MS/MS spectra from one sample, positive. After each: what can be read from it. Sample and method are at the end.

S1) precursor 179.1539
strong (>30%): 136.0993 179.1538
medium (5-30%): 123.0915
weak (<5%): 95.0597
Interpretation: C11H19N2+; most likely C11H18N2 as [M+H]+. No structure assigned. (p = 0.88). Retention 5.5 min.
Peak assignments: m/z 95.0597 C5H7N2+ loss of C6H12; m/z 123.0915 C7H11N2+ loss of C4H8; m/z 136.0993 C8H12N2+•; m/z 179.1538 precursor
Ranked candidates for C11H18N2 [M+H]+: CC(C)Cc1cnc(C(C)C)cn1: 7%; 2-(2-methylpropyl)-5,6,7,8-tetrahydroimidazo[1,2-a]pyridine, CC(C)Cc1cn2c(n1)CCCC2: 5%; 3-(2-methylpropyl)-5,6,7,8-tetrahydroimidazo[1,2-a]pyridine, CC(C)Cc1cnc2n1CCCC2: 3%; not listed: 85%

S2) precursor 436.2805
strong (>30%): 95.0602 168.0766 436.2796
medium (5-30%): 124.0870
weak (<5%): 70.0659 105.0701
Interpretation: Formula candidates: C23H38N3O5+ (91% of fragment height). If right, neutral C23H37N3O5, [M+H]+. Assuming C23H38N3O5+: fragment formulas: 168.0766 C7H10N3O2+, 124.0870 C6H10N3+, 105.0701 C8H9+, 95.0602 C5H7N2+, 70.0659 C4H8N+. Retention 7.3 min.

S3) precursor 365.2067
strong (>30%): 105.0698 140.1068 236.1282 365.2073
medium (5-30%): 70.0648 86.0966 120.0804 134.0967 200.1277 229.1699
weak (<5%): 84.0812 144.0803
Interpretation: Formula candidates: C19H29N2O5+ (100% of fragment height). If right, neutral C19H28N2O5, [M+H]+. Assuming C19H29N2O5+: peaks explained: 236.1282 C13H18NO3+, 229.1699 C15H21N2+, 200.1277 C10H18NO3+, 140.1068 C8H14NO+, 134.0967 C9H12N+, 120.0804 C8H10N+, 105.0698 C8H9+, 86.0966 C5H12N+, 84.0812 C5H10N+, 70.0648 C4H8N+. Retention 6.2 min.

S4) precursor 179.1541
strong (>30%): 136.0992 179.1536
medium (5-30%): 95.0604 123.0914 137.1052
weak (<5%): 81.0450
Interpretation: C11H19N2+; most likely C11H18N2 as [M+H]+. No structure assigned. (p = 0.88). Retention 5.5 min.
Peak assignments: m/z 81.0450 C4H5N2+ loss of C7H14; m/z 95.0604 C5H7N2+ loss of C6H12; m/z 123.0914 C7H11N2+ loss of C4H8; m/z 136.0992 C8H12N2+•; m/z 179.1536 precursor
Ranked candidates for C11H18N2 [M+H]+: CC(C)Cc1cnc(C(C)C)cn1: 7%; 2-(2-methylpropyl)-5,6,7,8-tetrahydroimidazo[1,2-a]pyridine, CC(C)Cc1cn2c(n1)CCCC2: 5%; 3-(2-methylpropyl)-5,6,7,8-tetrahydroimidazo[1,2-a]pyridine, CC(C)Cc1cnc2n1CCCC2: 3%; not listed: 85%

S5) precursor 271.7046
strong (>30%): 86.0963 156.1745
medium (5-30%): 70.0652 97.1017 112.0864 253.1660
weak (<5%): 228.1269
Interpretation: Low-mass fragments fit 70.0652 C4H8N+. Often a marker: 70.0652 (proline immonium); isomers are possible. Retention 7.6 min.

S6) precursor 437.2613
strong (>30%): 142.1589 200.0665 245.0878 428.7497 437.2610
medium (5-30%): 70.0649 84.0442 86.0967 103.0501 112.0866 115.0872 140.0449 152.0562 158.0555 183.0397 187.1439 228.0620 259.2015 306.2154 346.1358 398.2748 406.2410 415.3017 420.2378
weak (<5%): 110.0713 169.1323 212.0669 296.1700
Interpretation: Low-mass fragments fit 142.1589 C9H20N+, 140.0449 C5H6N3O2+, 112.0866 C5H10N3+, 110.0713 C5H8N3+, 103.0501 C3H7N2O2+, 86.0967 C5H12N+, 84.0442 C4H6NO+, 70.0649 C4H8N+. Often a marker: 86.0967 (leucine or isoleucine immonium), 70.0649 (proline immonium); isomers are possible. Retention 7.7 min.

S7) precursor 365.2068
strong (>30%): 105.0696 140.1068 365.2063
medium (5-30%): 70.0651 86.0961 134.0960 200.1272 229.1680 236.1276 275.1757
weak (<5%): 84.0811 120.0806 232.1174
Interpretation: Formula candidates: C19H29N2O5+ (100% of fragment height). If right, neutral C19H28N2O5, [M+H]+. Assuming C19H29N2O5+: fragment formulas: 275.1757 C16H23N2O2+, 236.1276 C13H18NO3+, 232.1174 C10H18NO5+, 200.1272 C10H18NO3+, 140.1068 C8H14NO+, 134.0960 C9H12N+, 105.0696 C8H9+, 86.0961 C5H12N+, 84.0811 C5H10N+, 70.0651 C4H8N+. Retention 6.5 min.

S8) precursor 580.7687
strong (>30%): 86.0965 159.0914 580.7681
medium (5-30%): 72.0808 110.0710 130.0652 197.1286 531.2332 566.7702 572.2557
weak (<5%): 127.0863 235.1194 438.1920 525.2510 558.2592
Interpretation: Low-mass fragments fit 159.0914 C10H11N2+, 130.0652 C9H8N+, 127.0863 C6H11N2O+, 110.0710 C5H8N3+, 86.0965 C5H12N+, 72.0808 C4H10N+. Often a marker: 159.0914 (tryptophan immonium), 130.0652 (indole methylene), 110.0710 (histidine immonium); isomers are possible. Retention 7.5 min.

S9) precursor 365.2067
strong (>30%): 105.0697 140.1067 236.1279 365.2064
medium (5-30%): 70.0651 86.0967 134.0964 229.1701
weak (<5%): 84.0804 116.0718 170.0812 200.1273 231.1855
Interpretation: Formula candidates: C19H29N2O5+ (95% of fragment height). If right, neutral C19H28N2O5, [M+H]+. Assuming C19H29N2O5+: assigned ions: 236.1279 C13H18NO3+, 231.1855 C15H23N2+, 229.1701 C15H21N2+, 200.1273 C10H18NO3+, 140.1067 C8H14NO+, 134.0964 C9H12N+, 105.0697 C8H9+, 86.0967 C5H12N+, 84.0804 C5H10N+, 70.0651 C4H8N+. Retention 6.2 min.

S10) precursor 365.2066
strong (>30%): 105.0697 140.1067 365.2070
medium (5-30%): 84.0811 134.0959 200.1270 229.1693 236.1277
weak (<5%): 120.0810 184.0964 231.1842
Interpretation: Formula candidates: C19H29N2O5+ (89% of fragment height). If right, neutral C19H28N2O5, [M+H]+. Assuming C19H29N2O5+: fragment formulas: 236.1277 C13H18NO3+, 229.1693 C15H21N2+, 200.1270 C10H18NO3+, 140.1067 C8H14NO+, 134.0959 C9H12N+, 105.0697 C8H9+, 84.0811 C5H10N+. Retention 6.5 min.

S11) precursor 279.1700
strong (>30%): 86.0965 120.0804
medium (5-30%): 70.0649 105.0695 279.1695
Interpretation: [M+H]+ of C15H22N2O3; a weak lead is H-Leu-Phe-OH, CC(C)CC(N)C(=O)NC(Cc1ccccc1)C(=O)O or something close to it. Class: Carboxylic acids and derivatives. (p = 0.52). Retention 4.9 min.
Peak assignments: m/z 70.0649 C4H8N+; m/z 86.0965 C5H12N+; m/z 105.0695 C8H9+; m/z 120.0804 C8H10N+; m/z 279.1695 precursor
Ranked candidates for C15H22N2O3 [M+H]+: H-Leu-Phe-OH, CC(C)CC(N)C(=O)NC(Cc1ccccc1)C(=O)O: 52%; H-Ile-Phe, CCC(C)C(N)C(=O)NC(Cc1ccccc1)C(=O)O: 6%; not listed: 42%

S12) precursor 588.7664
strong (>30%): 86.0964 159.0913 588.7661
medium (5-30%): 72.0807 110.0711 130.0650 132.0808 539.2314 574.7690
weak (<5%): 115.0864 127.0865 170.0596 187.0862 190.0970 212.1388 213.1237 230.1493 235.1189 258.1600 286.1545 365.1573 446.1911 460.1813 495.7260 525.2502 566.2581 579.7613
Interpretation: Low-mass fragments fit 159.0913 C10H11N2+, 132.0808 C9H10N+, 130.0650 C9H8N+, 127.0865 C6H11N2O+, 110.0711 C5H8N3+, 86.0964 C5H12N+, 72.0807 C4H10N+. Often a marker: 159.0913 (tryptophan immonium), 130.0650 (indole methylene), 110.0711 (histidine immonium); isomers are possible. Retention 7.4 min.

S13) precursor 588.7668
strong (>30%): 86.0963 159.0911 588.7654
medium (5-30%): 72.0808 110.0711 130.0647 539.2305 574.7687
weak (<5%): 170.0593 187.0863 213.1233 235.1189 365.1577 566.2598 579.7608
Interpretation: Low-mass fragments fit 159.0911 C10H11N2+, 130.0647 C9H8N+, 110.0711 C5H8N3+, 86.0963 C5H12N+, 72.0808 C4H10N+. Often a marker: 159.0911 (tryptophan immonium), 130.0647 (indole methylene), 110.0711 (histidine immonium); isomers are possible. Retention 7.4 min.

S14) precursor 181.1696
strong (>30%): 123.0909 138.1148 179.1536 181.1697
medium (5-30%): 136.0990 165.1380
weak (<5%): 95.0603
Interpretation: C11H21N2+; most likely C11H20N2 as [M+H]+. No structure assigned. (p = 0.82). Retention 5.6 min.
Peak assignments: m/z 95.0603 C5H7N2+ loss of C6H14; m/z 123.0909 C7H11N2+ loss of C4H10; m/z 165.1380 C10H17N2+ loss of CH4; m/z 181.1697 precursor
Ranked candidates for C11H20N2 [M+H]+: 2,5-bis(2-methylpropyl)-1H-imidazole, CC(C)Cc1cnc(CC(C)C)[nH]1: 8%; 2,5-dibutyl-1H-imidazole, CCCCc1cnc(CCCC)[nH]1: 8%; not listed: 84%

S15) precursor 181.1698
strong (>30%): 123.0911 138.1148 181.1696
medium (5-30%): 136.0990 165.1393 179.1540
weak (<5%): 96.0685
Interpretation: C11H21N2+; most likely C11H20N2 as [M+H]+. No structure assigned. (p = 0.82). Retention 5.7 min.
Peak assignments: m/z 123.0911 C7H11N2+ loss of C4H10; m/z 165.1393 C10H17N2+ loss of CH4; m/z 181.1696 precursor
Ranked candidates for C11H20N2 [M+H]+: 2,5-bis(2-methylpropyl)-1H-imidazole, CC(C)Cc1cnc(CC(C)C)[nH]1: 8%; 2,5-dibutyl-1H-imidazole, CCCCc1cnc(CCCC)[nH]1: 8%; not listed: 84%

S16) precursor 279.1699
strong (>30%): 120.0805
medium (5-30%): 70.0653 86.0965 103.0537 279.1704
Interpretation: C15H23N2O3+; most likely C15H22N2O3 as [M+H]+. No structure assigned. Class: Carboxylic acids and derivatives. (p = 0.88). Retention 4.6 min.
Peak assignments: m/z 70.0653 C4H8N+; m/z 86.0965 C5H12N+; m/z 103.0537 C8H7+; m/z 120.0805 C8H10N+; m/z 279.1704 precursor
Ranked candidates for C15H22N2O3 [M+H]+: H-Phe-Leu-OH, CC(C)CC(NC(=O)C(N)Cc1ccccc1)C(=O)O: 12%; H-Leu-Phe-OH, CC(C)CC(N)C(=O)NC(Cc1ccccc1)C(=O)O: 8%; Phenylalanylisoleucine, CCC(C)C(NC(=O)C(N)Cc1ccccc1)C(=O)O: 4%; not listed: 76%

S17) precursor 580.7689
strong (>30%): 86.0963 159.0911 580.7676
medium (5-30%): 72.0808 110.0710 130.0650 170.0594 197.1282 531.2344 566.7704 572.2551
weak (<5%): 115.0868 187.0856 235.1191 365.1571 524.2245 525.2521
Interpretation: Low-mass fragments fit 159.0911 C10H11N2+, 130.0650 C9H8N+, 115.0868 C5H11N2O+, 110.0710 C5H8N3+, 86.0963 C5H12N+, 72.0808 C4H10N+. Often a marker: 159.0911 (tryptophan immonium), 130.0650 (indole methylene), 110.0710 (histidine immonium); isomers are possible. Retention 7.5 min.

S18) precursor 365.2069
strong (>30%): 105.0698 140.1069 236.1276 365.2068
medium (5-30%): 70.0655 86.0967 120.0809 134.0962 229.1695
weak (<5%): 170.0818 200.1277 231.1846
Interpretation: Formula candidates: C19H29N2O5+ (96% of fragment height). If right, neutral C19H28N2O5, [M+H]+. Assuming C19H29N2O5+: fragments: 236.1276 C13H18NO3+, 231.1846 C15H23N2+, 229.1695 C15H21N2+, 200.1277 C10H18NO3+, 140.1069 C8H14NO+, 134.0962 C9H12N+, 120.0809 C8H10N+, 105.0698 C8H9+, 86.0967 C5H12N+, 70.0655 C4H8N+. Retention 6.2 min.

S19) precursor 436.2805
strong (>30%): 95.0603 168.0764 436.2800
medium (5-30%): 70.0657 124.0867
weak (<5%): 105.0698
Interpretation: Formula candidates: C23H38N3O5+ (100% of fragment height). If right, neutral C23H37N3O5, [M+H]+. Assuming C23H38N3O5+: fragment formulas: 168.0764 C7H10N3O2+, 124.0867 C6H10N3+, 105.0698 C8H9+, 95.0603 C5H7N2+, 70.0657 C4H8N+. Retention 7.3 min.

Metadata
Species: Pseudoalteromonas
Mass spectrometer: impact II
Preparation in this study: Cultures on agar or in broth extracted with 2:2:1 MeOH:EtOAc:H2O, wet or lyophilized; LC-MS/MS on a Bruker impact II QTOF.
Medium: agar
Extract: Wet
Strain: DL2-H3
Title: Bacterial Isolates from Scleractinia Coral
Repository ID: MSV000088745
